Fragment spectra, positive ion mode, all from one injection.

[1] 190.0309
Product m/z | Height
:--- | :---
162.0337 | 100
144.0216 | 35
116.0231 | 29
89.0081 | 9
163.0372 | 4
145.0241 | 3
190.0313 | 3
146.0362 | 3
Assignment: Probably not a sample metabolite as such: calcium adduct ion, CaC6H13NOCl+. (p = 0.62). tR 1.4 min.

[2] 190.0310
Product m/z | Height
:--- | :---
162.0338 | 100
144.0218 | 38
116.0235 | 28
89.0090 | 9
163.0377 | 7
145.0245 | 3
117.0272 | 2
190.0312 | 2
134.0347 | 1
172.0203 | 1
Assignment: Probably not a sample metabolite as such: calcium adduct ion, CaC6H13NOCl+. (p = 0.62). tR 1.4 min.

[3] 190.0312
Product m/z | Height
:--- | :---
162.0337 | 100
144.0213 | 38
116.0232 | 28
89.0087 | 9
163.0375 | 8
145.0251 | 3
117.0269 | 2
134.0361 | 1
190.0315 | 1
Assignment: Probably not a sample metabolite as such: calcium adduct ion, CaC6H13NOCl+. (p = 0.62). tR 1.4 min.

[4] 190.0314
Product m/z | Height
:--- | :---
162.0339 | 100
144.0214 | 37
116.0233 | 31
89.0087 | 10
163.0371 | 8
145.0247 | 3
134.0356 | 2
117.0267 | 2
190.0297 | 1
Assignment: Probably not a sample metabolite as such: calcium adduct ion, CaC6H13NOCl+. (p = 0.62). tR 1.5 min.

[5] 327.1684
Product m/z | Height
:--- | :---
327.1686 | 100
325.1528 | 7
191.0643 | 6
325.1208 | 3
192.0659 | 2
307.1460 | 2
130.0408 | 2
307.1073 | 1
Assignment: Likely formula C17H24N2O3 ([M+Na]+, ion C17H24N2NaO3+). tR 2.6 min.

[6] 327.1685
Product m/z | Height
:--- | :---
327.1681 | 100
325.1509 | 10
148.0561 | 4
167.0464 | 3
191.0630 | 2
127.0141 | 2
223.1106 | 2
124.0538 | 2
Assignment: Best ion formula, uncertain: C17H24N2NaO3+. A better scan would help confirm this. tR 2.7 min.

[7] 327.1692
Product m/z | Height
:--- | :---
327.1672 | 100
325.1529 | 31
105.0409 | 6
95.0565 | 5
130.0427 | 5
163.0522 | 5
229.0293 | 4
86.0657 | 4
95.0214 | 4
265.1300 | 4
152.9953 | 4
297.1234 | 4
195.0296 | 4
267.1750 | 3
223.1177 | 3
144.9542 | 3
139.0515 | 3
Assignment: Best ion formula, uncertain: C17H24N2NaO3+. A better scan would help confirm this. tR 2.7 min.

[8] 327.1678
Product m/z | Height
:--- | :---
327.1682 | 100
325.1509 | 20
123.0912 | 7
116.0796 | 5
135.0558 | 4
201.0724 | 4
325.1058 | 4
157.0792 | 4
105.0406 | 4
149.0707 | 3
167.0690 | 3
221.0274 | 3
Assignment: Best ion formula, uncertain: C17H24N2NaO3+. A better scan would help confirm this. tR 2.8 min.

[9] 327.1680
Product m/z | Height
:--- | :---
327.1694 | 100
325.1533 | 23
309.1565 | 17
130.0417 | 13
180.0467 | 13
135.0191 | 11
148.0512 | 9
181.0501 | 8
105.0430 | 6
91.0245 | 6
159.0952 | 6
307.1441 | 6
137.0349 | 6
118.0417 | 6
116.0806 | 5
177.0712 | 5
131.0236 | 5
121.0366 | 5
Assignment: Best ion formula, uncertain: C17H24N2NaO3+. A better scan would help confirm this. (p = 0.66). tR 2.8 min.
Peak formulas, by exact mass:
  105.0430 C4H6N2Na+
  118.0417 C8H6O+•
  121.0366 C4H6N2NaO+
  130.0417 C9H6O+•
  137.0349 C6H5N2O2+
  148.0512 C9H8O2+•
  181.0501 C10H8NNaO+•
  309.1565 C17H22N2NaO2+
  327.1694 C17H24N2NaO3+ precursor

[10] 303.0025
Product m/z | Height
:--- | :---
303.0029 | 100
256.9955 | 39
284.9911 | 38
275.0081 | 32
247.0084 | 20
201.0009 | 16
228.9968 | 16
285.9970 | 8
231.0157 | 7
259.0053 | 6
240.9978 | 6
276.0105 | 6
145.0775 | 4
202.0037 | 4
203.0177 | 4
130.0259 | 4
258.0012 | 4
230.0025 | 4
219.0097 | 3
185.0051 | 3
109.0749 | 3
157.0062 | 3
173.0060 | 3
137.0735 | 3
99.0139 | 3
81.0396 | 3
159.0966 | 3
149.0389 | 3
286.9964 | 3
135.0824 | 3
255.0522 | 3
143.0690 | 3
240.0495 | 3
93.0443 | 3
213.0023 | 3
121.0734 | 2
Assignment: Probably not a sample metabolite as such: iron adduct ion, FeC13H13NO2S+. (p = 0.78). tR 3.0 min.

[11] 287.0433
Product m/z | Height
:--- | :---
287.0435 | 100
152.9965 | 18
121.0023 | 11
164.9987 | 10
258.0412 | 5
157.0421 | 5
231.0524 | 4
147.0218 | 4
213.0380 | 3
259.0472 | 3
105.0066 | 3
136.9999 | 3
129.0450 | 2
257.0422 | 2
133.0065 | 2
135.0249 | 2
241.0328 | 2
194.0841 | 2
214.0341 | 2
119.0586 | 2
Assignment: Precursor loses CO to 259.0472. Low-mass fragments fit 129.0450 C8H5N2+. No formula scored well. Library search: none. tR 3.3 min.

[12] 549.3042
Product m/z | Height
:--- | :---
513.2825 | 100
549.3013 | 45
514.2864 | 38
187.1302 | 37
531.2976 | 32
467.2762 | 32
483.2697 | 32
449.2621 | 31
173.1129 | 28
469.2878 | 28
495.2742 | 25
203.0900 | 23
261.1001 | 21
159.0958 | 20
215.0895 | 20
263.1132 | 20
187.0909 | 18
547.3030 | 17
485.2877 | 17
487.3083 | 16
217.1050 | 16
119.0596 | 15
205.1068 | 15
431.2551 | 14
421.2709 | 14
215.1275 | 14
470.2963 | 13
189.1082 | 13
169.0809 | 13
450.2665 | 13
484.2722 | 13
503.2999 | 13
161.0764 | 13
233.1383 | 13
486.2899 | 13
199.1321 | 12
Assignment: Best ion formula, uncertain: C28H46NaO9+. tR 3.6 min.

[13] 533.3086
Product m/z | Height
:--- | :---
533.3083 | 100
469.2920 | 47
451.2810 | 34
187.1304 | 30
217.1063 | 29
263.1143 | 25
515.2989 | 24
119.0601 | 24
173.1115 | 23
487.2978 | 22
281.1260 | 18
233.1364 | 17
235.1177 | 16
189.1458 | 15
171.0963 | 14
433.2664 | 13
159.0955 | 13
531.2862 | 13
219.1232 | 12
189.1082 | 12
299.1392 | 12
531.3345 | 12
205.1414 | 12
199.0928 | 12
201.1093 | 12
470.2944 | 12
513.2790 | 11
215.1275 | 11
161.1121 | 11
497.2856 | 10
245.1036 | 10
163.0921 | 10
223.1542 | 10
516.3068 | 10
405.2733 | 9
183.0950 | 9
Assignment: Precursor loses 2 H2O to 497.2856, CH2O2 + H2O to 469.2920. Low-mass fragments fit 119.0601 C7H7N2+. No formula scored well. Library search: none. tR 3.6 min.

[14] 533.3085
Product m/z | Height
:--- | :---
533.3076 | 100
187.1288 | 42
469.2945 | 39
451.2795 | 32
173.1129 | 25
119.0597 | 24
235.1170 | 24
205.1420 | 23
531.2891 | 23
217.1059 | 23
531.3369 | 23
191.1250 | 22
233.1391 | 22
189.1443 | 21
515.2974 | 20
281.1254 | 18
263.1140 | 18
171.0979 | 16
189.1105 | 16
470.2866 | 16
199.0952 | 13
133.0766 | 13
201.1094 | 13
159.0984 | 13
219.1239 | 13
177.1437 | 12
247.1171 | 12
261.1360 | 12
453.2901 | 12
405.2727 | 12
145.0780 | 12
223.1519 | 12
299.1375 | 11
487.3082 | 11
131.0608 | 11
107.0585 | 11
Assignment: Precursor loses H2O to 515.2974. Low-mass fragments fit 131.0608 C8H7N2+. No formula scored well. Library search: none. tR 3.6 min.

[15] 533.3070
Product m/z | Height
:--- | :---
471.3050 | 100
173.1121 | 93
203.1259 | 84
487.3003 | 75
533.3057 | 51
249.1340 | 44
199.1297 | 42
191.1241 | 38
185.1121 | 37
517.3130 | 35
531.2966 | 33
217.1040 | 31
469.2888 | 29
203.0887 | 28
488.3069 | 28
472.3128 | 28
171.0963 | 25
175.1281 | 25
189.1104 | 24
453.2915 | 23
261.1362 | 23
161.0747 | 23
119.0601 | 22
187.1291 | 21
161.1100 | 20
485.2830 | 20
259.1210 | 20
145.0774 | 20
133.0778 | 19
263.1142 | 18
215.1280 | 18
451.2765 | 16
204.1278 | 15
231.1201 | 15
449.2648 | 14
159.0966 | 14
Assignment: Precursor loses CH2O2 to 487.3003, CH2O2 + H2O to 469.2888. Low-mass fragments fit 119.0601 C7H7N2+. No formula scored well. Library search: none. tR 3.8 min.

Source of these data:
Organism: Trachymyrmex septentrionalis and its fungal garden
Mass spectrometer: impact HD
Run details: latitude and longitude as deposited: 35.86 N, 78.76 W; extract: dichloromethane:methanol 2:1; material: fungus garden
Dataset: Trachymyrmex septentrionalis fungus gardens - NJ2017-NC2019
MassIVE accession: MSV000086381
